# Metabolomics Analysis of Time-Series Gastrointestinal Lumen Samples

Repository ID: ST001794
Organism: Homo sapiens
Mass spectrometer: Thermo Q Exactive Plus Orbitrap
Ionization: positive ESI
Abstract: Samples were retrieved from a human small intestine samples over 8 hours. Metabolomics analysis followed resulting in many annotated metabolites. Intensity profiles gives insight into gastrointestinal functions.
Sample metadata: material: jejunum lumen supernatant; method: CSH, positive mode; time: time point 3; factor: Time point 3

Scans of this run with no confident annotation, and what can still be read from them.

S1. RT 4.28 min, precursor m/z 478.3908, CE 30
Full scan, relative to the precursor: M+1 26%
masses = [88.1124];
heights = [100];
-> Tentative composition C29H52NO4+.
Peak formulas, by exact mass: m/z 88.1124 C5H14N+

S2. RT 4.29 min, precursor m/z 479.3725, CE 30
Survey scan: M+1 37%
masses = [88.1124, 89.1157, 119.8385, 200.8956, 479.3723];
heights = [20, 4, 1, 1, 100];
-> Ion formula C27H52NaO5+; adduct and structure open. Another ion of the same compound would help confirm this.

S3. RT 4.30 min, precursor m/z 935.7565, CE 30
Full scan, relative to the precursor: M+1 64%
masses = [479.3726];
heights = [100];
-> Tentative composition C54H104NaO10+.
Peak formulas, by exact mass: m/z 479.3726 C27H52NaO5+
